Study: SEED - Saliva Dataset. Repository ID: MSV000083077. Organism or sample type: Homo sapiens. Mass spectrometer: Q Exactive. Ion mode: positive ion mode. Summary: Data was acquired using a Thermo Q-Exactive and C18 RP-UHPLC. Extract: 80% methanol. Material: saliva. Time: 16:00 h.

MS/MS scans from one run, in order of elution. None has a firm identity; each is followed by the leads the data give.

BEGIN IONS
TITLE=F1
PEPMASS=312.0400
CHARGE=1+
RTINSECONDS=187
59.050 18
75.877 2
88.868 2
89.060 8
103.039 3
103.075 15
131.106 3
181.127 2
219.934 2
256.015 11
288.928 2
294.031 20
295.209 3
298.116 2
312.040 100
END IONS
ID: Mass differences fit H2O to 294.031. Small ions: 103.075 C5H11O2+, 103.039 C4H7O3+, 89.060 C4H9O2+, 59.050 C3H7O+.

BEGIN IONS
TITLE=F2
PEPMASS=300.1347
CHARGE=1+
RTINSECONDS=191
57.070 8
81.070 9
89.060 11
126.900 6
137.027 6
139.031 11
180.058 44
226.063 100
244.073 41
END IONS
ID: Mass differences fit C4H8 to 244.073. Small ions: 89.060 C4H9O2+, 81.070 C6H9+, 57.070 C4H9+. Formula candidates: C14H23NO4P+ (score 0.16, explains 88%).

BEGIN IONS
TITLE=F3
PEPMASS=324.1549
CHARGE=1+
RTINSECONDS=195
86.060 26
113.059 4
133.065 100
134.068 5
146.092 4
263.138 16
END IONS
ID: Best ion formula, uncertain: C15H22N3O5+. This ion alone may not settle the call.
Peak formulas, by exact mass: 263.138 = C14H19N2O3+; 146.092 = C5H12N3O2+; 133.065 = C9H9O+; 113.059 = C6H9O2+; 86.060 = C4H8NO+
